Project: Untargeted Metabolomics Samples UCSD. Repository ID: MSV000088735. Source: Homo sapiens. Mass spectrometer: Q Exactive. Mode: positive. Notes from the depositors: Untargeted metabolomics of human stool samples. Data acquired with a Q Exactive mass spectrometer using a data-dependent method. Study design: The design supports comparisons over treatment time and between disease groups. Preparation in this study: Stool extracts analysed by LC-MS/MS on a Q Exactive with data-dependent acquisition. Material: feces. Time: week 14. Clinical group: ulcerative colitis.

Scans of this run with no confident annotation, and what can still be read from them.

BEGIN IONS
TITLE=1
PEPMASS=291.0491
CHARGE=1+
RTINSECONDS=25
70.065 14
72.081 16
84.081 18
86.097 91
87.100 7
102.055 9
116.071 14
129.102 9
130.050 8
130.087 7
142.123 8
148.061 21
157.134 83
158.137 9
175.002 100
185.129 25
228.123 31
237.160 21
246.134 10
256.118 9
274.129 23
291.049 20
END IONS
Best ion formula, uncertain: C10H12KN4O4+. A better scan would help confirm this.

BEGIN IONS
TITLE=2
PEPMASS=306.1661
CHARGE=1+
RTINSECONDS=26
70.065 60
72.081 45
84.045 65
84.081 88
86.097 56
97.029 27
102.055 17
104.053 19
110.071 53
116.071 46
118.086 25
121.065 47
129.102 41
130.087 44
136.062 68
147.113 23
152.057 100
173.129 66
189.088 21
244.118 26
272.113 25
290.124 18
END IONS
Ion C12H24N3O6+, likely [M+H]+ of C12H23N3O6; structure open.
Peaks: 244.118 = C11H18NO5+ loss of CH6N2O | 189.088 = C7H13N2O4+ | 173.129 = C8H17N2O2+ | 147.113 = C6H15N2O2+ | 130.087 = C6H12NO2+ | 129.102 = C6H13N2O+ | 121.065 = C8H9O+ | 118.086 = C5H12NO2+ | 116.071 = C5H10NO2+ | 110.071 = C5H8N3+ | 102.055 = C4H8NO2+ | 97.029 = C5H5O2+ | 86.097 = C5H12N+ | 84.081 = C5H10N+ | 84.045 = C4H6NO+ | 72.081 = C4H10N+ | 70.065 = C4H8N+

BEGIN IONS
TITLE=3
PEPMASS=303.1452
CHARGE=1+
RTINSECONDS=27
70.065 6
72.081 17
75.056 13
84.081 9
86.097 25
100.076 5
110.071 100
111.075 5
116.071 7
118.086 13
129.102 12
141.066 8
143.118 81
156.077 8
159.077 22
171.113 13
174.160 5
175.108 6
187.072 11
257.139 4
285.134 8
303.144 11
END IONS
Tentatively Histidinyl-Phenylalanine, NC(Cc1cnc[nH]1)C(=O)NC(Cc1ccccc1)C(=O)O or a related isomer (C15H18N4O3, [M+H]+).
Possible structures for C15H18N4O3 [M+H]+ (probability): Histidinyl-Phenylalanine, NC(Cc1cnc[nH]1)C(=O)NC(Cc1ccccc1)C(=O)O (0.14) | Phe-his, NC(Cc1ccccc1)C(=O)NC(Cc1cnc[nH]1)C(=O)O (0.06) | something else (0.80)
Peaks: 303.144 = C15H19N4O3+ (precursor) | 285.134 = C15H17N4O2+ loss of H2O | 257.139 = C14H17N4O+ loss of CH2O2 | 175.108 = C7H15N2O3+ | 171.113 = C8H15N2O2+ | 159.077 = C6H11N2O3+ | 156.077 = C6H10N3O2+ | 143.118 = C7H15N2O+ | 141.066 = C6H9N2O2+ | 129.102 = C6H13N2O+ | 118.086 = C5H12NO2+ | 116.071 = C5H10NO2+ | 110.071 = C5H8N3+ | 100.076 = C5H10NO+ | 86.097 = C5H12N+ | 84.081 = C5H10N+ | 75.056 = C2H7N2O+ | 72.081 = C4H10N+ | 70.065 = C4H8N+

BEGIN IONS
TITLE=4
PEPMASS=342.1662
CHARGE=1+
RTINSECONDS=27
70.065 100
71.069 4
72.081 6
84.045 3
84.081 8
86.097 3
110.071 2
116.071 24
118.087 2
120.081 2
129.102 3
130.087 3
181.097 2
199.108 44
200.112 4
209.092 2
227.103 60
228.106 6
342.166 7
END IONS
[M+H]+ of C15H23N3O6; probably Pro-Glu-Pro, O=C(O)CCC(NC(=O)C1CCCN1)C(=O)N1CCCC1C(=O)O or a near isomer.
Possible structures for C15H23N3O6 [M+H]+ (probability): Pro-Glu-Pro, O=C(O)CCC(NC(=O)C1CCCN1)C(=O)N1CCCC1C(=O)O (0.72) | something else (0.28)
Peaks: 342.166 = C15H24N3O6+ (precursor) | 227.103 = C10H15N2O4+ | 199.108 = C9H15N2O3+ | 116.071 = C5H10NO2+ | 84.081 = C5H10N+ | 72.081 = C4H10N+ | 70.065 = C4H8N+

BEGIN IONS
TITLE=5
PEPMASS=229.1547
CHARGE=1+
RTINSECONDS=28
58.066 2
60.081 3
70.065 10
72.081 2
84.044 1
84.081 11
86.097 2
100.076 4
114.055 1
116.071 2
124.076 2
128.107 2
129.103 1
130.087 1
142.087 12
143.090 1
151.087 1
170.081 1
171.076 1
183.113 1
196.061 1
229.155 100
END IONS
Tentatively Tmap, CC(C(=O)N1CCCC1C(=O)[O-])[N+](C)(C)C (C11H21N2O3, [M]+).
Possible structures for C11H20N2O3 [M]+ (probability): Tmap, CC(C(=O)N1CCCC1C(=O)[O-])[N+](C)(C)C (0.65) | something else (0.35)
Peaks: 229.155 = C11H21N2O3+ (precursor) | 183.113 = C9H15N2O2+ loss of C2H6O | 171.076 = C7H11N2O3+ loss of C4H10 | 170.081 = C8H12NO3+ loss of C3H9N | 151.087 = C8H11N2O+ loss of C3H10O2 | 142.087 = C7H12NO2+ loss of C4H9NO | 130.087 = C6H12NO2+ loss of C5H9NO | 129.103 = C6H13N2O+ | 128.107 = C7H14NO+ | 124.076 = C7H10NO+ | 116.071 = C5H10NO2+ | 114.055 = C5H8NO2+ | 100.076 = C5H10NO+ | 86.097 = C5H12N+ | 84.081 = C5H10N+ | 84.044 = C4H6NO+ | 72.081 = C4H10N+ | 70.065 = C4H8N+ | 60.081 = C3H10N+ | 58.066 = C3H8N+

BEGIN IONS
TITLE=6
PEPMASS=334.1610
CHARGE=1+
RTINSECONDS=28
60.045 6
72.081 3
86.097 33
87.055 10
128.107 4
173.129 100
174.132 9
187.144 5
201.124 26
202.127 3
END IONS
Ion C13H24N3O7+, likely [M+H]+ of C13H23N3O7; structure open.
Possible structures for C13H23N3O7 [M+H]+ (probability): Ser-Leu-Asp, CC(C)CC(NC(=O)C(N)CO)C(=O)NC(CC(=O)O)C(=O)O (0.11) | Ser-Ile-Asp, CCC(C)C(NC(=O)C(N)CO)C(=O)NC(CC(=O)O)C(=O)O (0.03) | something else (0.86)
Peaks: 201.124 = C9H17N2O3+ | 187.144 = C9H19N2O2+ | 173.129 = C8H17N2O2+ | 128.107 = C7H14NO+ | 87.055 = C3H7N2O+ | 86.097 = C5H12N+ | 60.045 = C2H6NO+

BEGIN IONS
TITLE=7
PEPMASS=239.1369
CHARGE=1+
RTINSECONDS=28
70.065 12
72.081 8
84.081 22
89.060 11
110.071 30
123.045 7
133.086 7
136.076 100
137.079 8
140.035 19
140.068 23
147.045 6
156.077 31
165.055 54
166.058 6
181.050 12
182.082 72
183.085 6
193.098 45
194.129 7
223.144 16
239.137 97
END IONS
Best ion formula, uncertain: C10H20N2NaO3+.

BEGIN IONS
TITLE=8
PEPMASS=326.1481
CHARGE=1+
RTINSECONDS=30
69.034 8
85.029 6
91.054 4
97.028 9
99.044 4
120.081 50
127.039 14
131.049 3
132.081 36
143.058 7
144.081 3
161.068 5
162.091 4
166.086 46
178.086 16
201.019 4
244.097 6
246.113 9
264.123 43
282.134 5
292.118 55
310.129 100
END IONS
By mass alone: 132.081 C9H10N+, 127.039 C6H7O3+, 120.081 C8H10N+, 97.028 C5H5O2+, 85.029 C4H5O2+, 69.034 C4H5O+.

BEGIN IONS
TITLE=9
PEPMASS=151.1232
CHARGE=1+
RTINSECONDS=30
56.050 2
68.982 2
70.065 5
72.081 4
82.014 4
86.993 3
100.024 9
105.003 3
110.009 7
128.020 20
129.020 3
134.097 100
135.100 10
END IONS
Best ion formula, uncertain: C9H15N2+. The call may need more than this one scan.
Peaks: 134.097 = C9H12N+ loss of NH3 | 72.081 = C4H10N+ loss of C5H5N | 70.065 = C4H8N+ loss of C5H7N

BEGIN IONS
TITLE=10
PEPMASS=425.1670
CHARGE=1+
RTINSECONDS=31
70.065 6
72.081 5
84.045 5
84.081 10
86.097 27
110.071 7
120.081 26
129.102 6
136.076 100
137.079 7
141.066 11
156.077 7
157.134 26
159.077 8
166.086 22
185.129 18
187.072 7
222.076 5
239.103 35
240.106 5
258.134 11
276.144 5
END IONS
Ion C18H25N4O8+, likely [M+H]+ of C18H24N4O8; structure open.
Peaks: 276.144 = C12H22NO6+ | 258.134 = C12H20NO5+ | 239.103 = C11H15N2O4+ | 222.076 = C11H12NO4+ | 187.072 = C7H11N2O4+ | 185.129 = C9H17N2O2+ | 166.086 = C9H12NO2+ | 159.077 = C6H11N2O3+ | 157.134 = C8H17N2O+ | 156.077 = C6H10N3O2+ | 141.066 = C6H9N2O2+ | 136.076 = C8H10NO+ | 129.102 = C6H13N2O+ | 120.081 = C8H10N+ | 110.071 = C5H8N3+ | 86.097 = C5H12N+ | 84.081 = C5H10N+ | 84.045 = C4H6NO+ | 72.081 = C4H10N+ | 70.065 = C4H8N+

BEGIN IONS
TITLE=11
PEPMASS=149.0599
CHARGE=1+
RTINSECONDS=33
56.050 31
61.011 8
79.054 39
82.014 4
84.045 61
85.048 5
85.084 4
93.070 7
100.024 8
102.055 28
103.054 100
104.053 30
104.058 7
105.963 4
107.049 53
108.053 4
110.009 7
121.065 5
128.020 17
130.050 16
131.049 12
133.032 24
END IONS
Ion C9H9O2+, likely [M+H]+ of C9H8O2; structure open. Much of the strong signal is not assigned to this ion.

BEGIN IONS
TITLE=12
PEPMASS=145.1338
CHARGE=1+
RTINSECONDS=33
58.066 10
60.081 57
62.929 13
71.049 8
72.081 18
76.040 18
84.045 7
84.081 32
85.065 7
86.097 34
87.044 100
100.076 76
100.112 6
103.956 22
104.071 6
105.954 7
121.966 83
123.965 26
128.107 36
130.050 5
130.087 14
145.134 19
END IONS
Ion C7H17N2O+, likely [M+H]+ of C7H16N2O; structure open.

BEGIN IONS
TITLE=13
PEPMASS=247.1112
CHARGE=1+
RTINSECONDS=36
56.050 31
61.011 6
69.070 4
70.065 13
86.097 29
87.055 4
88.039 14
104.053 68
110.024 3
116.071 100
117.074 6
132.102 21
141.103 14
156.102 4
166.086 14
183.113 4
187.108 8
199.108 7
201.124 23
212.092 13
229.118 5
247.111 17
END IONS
[M+H]+ of C10H18N2O3S; probably Methionylproline, CSCCC(N)C(=O)N1CCCC1C(=O)O or a near isomer. Likely class: Carboxylic acids and derivatives.
Possible structures for C10H18N2O3S [M+H]+ (probability): Methionylproline, CSCCC(N)C(=O)N1CCCC1C(=O)O (0.73) | something else (0.27)
Peaks: 247.111 = C10H19N2O3S+ (precursor) | 201.124 = C9H17N2O3+ loss of CH2S | 199.108 = C9H15N2O3+ loss of CH4S | 187.108 = C8H15N2O3+ loss of C2H4S | 183.113 = C9H15N2O2+ loss of CH4OS | 166.086 = C9H12NO2+ loss of CH7NOS | 141.103 = C7H13N2O+ | 132.102 = C6H14NO2+ | 116.071 = C5H10NO2+ | 104.053 = C4H10NS+ | 88.039 = C3H6NO2+ | 86.097 = C5H12N+ | 70.065 = C4H8N+ | 69.070 = C5H9+ | 61.011 = C2H5S+ | 56.050 = C3H6N+

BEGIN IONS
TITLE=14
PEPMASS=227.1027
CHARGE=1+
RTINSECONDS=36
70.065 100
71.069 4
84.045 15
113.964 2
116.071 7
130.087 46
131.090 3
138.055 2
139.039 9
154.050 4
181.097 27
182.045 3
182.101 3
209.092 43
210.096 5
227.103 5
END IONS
Tentatively Cyclo(Pro-Glu), O=C(O)CCC1NC(=O)C2CCCN2C1=O or a related isomer (C10H14N2O4, [M+H]+). Likely class: Carboxylic acids and derivatives.
Possible structures for C10H14N2O4 [M+H]+ (probability): Cyclo(Pro-Glu), O=C(O)CCC1NC(=O)C2CCCN2C1=O (0.60) | CC(C(=O)O)N1CC(=O)N2CCCC2C1=O (0.04) | something else (0.36)
Peaks: 227.103 = C10H15N2O4+ (precursor) | 209.092 = C10H13N2O3+ loss of H2O | 181.097 = C9H13N2O2+ loss of CH2O2 | 154.050 = C7H8NO3+ loss of C3H7NO | 139.039 = C7H7O3+ loss of C3H8N2O | 130.087 = C6H12NO2+ loss of C4H3NO2 | 116.071 = C5H10NO2+ | 84.045 = C4H6NO+ | 70.065 = C4H8N+

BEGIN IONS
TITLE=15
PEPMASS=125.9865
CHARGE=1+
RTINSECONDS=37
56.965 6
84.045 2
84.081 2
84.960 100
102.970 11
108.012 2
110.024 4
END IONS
Probably not a sample metabolite as such: calcium adduct ion, CaC3H4NO2+.

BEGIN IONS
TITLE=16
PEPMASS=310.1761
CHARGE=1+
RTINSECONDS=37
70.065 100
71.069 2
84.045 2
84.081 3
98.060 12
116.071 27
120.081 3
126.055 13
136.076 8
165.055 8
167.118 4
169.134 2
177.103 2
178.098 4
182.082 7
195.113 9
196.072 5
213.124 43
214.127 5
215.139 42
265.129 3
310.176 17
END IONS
[M+H]+ of C15H23N3O4; probably Pro-Pro-Pro, O=C(O)C1CCCN1C(=O)C1CCCN1C(=O)C1CCCN1 or a near isomer.
Possible structures for C15H23N3O4 [M+H]+ (probability): Pro-Pro-Pro, O=C(O)C1CCCN1C(=O)C1CCCN1C(=O)C1CCCN1 (0.76) | something else (0.24)
Peaks: 310.176 = C15H24N3O4+ (precursor) | 215.139 = C10H19N2O3+ loss of C5H5NO | 213.124 = C10H17N2O3+ loss of C5H7NO | 196.072 = C8H10N3O3+ | 195.113 = C10H15N2O2+ | 182.082 = C9H12NO3+ | 165.055 = C9H9O3+ | 136.076 = C8H10NO+ | 126.055 = C6H8NO2+ | 116.071 = C5H10NO2+ | 98.060 = C5H8NO+ | 70.065 = C4H8N+

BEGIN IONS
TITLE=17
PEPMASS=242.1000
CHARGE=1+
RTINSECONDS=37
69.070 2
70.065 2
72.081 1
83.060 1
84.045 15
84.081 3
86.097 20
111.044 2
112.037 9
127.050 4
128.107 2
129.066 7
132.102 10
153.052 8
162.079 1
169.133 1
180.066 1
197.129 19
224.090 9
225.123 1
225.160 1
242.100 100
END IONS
Tentatively pantothenic acid, CC(C)(CO)C(O)C(=O)NCCC(=O)O (C9H17NO5, [M+Na]+).
Possible structures for C9H17NO5 [M+Na]+ (probability): pantothenic acid, CC(C)(CO)C(O)C(=O)NCCC(=O)O (0.60) | something else (0.40)
Peaks: 242.100 = C9H17NNaO5+ (precursor) | 224.090 = C9H15NNaO4+ loss of H2O | 153.052 = C6H10NaO3+ loss of C3H7NO2 | 132.102 = C6H14NO2+ | 128.107 = C7H14NO+ | 112.037 = C3H7NNaO2+ | 111.044 = C6H7O2+ | 86.097 = C5H12N+ | 84.081 = C5H10N+ | 84.045 = C4H6NO+ | 72.081 = C4H10N+ | 70.065 = C4H8N+ | 69.070 = C5H9+

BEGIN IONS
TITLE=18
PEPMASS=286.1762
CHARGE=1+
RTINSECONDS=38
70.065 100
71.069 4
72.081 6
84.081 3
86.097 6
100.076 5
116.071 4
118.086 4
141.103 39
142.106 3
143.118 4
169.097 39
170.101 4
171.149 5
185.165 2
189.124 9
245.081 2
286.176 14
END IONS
Tentatively Ala-Pro-Val, CC(N)C(=O)N1CCCC1C(=O)NC(C(=O)O)C(C)C or a related isomer (C13H23N3O4, [M+H]+).
Possible structures for C13H23N3O4 [M+H]+ (probability): Ala-Pro-Val, CC(N)C(=O)N1CCCC1C(=O)NC(C(=O)O)C(C)C (0.60) | something else (0.40)
Peaks: 286.176 = C13H24N3O4+ (precursor) | 189.124 = C8H17N2O3+ loss of C5H7NO | 171.149 = C9H19N2O+ | 169.097 = C8H13N2O2+ | 143.118 = C7H15N2O+ | 141.103 = C7H13N2O+ | 100.076 = C5H10NO+ | 86.097 = C5H12N+ | 72.081 = C4H10N+ | 70.065 = C4H8N+

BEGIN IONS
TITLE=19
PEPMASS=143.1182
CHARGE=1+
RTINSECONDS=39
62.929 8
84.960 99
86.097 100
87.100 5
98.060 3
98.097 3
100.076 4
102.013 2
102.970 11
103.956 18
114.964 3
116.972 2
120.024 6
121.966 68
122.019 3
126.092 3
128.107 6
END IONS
Best ion formula, uncertain: C7H15N2O+. Much of the strong signal is not assigned to this ion.

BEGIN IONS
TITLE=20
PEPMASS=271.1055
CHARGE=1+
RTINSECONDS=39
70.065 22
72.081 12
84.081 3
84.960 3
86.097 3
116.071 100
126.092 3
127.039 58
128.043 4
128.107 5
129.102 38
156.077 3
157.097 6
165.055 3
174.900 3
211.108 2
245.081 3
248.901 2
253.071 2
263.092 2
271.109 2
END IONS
By mass alone: 157.097 C7H13N2O2+, 129.102 C6H13N2O+, 128.107 C7H14NO+, 127.039 C6H7O3+, 116.071 C5H10NO2+, 72.081 C4H10N+, 70.065 C4H8N+.

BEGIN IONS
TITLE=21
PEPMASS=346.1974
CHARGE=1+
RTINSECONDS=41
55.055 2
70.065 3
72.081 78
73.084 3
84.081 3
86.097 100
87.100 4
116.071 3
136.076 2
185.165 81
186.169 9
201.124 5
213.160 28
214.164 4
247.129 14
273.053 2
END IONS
Ion C15H28N3O6+, likely [M+H]+ of C15H27N3O6; structure open. Likely class: Polypeptides.
Possible structures for C15H27N3O6 [M+H]+ (probability): Val-Leu-Asp, CC(C)CC(NC(=O)C(N)C(C)C)C(=O)NC(CC(=O)O)C(=O)O (0.11) | Val-Ile-Asp, CCC(C)C(NC(=O)C(N)C(C)C)C(=O)NC(CC(=O)O)C(=O)O (0.05) | Leu-Val-Asp, CC(C)CC(N)C(=O)NC(C(=O)NC(CC(=O)O)C(=O)O)C(C)C (0.03) | something else (0.81)
Peaks: 247.129 = C10H19N2O5+ loss of C5H9NO | 213.160 = C11H21N2O2+ | 201.124 = C9H17N2O3+ | 185.165 = C10H21N2O+ | 86.097 = C5H12N+ | 72.081 = C4H10N+

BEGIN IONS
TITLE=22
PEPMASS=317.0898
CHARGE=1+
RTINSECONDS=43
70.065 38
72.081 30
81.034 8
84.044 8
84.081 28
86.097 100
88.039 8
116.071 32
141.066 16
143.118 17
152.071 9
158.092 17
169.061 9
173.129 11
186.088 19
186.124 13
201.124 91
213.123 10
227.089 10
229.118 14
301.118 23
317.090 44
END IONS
By mass alone: 173.129 C8H17N2O2+, 169.061 C7H9N2O3+, 158.092 C6H12N3O2+, 152.071 C8H10NO2+, 143.118 C7H15N2O+, 141.066 C6H9N2O2+, 116.071 C5H10NO2+, 88.039 C3H6NO2+, 86.097 C5H12N+, 84.081 C5H10N+, 84.044 C4H6NO+, 81.034 C5H5O+, 72.081 C4H10N+, 70.065 C4H8N+.
